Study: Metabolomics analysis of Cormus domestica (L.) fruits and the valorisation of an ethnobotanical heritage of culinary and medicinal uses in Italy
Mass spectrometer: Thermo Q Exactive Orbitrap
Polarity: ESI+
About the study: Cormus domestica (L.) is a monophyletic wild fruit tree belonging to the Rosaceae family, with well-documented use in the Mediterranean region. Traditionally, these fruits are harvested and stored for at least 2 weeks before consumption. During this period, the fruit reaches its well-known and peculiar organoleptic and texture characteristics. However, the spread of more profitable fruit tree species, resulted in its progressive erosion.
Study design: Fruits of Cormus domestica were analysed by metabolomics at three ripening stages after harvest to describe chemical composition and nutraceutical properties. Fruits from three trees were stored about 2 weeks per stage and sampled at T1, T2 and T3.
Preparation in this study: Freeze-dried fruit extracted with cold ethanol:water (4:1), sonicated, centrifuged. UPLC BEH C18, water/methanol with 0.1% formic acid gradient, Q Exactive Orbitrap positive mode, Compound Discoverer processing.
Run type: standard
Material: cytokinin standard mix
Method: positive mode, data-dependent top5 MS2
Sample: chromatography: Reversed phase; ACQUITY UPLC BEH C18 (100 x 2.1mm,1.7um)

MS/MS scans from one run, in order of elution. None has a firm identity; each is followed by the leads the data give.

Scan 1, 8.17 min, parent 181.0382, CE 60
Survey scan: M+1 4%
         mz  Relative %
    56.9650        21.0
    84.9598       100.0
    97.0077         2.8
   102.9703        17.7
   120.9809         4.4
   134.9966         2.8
Reads as inorganic or metal-containing ion. Estimated probability 0.80.

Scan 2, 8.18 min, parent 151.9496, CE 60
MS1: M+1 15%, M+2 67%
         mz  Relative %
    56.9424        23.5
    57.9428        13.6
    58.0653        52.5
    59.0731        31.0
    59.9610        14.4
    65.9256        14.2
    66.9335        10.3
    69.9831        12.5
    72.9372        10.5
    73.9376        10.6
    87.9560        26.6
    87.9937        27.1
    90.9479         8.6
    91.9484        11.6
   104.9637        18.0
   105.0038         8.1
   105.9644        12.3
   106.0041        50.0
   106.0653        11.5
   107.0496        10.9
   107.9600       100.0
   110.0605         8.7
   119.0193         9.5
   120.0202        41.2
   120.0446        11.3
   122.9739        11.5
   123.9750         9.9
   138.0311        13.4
Neutral losses: CO2 to 107.9600.

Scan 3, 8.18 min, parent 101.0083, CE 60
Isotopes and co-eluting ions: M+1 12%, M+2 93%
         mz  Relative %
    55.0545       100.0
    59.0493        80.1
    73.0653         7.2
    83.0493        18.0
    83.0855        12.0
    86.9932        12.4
No annotation.

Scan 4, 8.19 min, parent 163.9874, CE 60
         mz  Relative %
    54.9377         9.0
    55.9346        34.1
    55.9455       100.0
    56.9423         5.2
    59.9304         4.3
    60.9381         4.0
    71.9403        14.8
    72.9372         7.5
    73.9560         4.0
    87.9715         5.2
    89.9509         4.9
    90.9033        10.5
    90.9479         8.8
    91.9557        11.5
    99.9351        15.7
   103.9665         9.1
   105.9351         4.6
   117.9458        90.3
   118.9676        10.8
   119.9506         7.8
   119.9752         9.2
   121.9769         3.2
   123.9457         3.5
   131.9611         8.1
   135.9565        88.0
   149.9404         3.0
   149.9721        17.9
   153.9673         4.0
Reads as inorganic or metal-containing ion. Estimated probability 0.80. The spectrum may be mixed.

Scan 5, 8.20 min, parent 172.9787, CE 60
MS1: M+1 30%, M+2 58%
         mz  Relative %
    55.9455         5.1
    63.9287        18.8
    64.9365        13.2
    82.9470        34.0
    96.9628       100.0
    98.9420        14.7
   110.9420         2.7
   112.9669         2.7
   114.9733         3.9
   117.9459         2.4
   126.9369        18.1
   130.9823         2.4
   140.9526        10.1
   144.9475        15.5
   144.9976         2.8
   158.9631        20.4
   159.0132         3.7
Reads as inorganic or metal-containing ion. Estimated probability 0.80.

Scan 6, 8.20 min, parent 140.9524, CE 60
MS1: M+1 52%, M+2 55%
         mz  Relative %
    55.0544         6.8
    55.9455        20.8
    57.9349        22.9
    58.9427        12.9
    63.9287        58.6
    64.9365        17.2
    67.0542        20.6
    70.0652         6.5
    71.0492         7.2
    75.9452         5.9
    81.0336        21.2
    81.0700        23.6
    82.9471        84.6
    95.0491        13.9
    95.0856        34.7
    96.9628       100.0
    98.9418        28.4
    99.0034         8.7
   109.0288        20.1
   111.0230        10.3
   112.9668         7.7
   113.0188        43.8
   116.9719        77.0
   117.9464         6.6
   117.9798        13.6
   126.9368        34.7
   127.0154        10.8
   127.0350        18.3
Neutral losses: C2H2O to 98.9418, CO2 to 96.9628.

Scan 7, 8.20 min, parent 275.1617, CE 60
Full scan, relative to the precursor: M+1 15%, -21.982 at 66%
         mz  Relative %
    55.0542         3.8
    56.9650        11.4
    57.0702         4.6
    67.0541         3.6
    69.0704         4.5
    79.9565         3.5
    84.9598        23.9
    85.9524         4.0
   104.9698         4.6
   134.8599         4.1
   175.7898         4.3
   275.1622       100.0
Composition C15H24NaO3+; not identified further. This ion alone may not settle the call.

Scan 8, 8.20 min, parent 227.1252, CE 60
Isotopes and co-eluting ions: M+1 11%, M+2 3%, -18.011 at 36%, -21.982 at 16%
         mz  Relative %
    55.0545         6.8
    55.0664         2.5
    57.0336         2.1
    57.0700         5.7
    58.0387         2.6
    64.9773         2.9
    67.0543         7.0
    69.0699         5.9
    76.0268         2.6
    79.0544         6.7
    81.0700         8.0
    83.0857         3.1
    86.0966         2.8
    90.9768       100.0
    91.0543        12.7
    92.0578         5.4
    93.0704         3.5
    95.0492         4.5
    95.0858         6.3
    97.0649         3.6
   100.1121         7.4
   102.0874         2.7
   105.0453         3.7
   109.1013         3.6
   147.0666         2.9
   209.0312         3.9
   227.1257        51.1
Best ion formula, uncertain: C10H20NaO4+. The call may need more than this one scan. Some main peaks are unassigned, so the spectrum may be mixed.
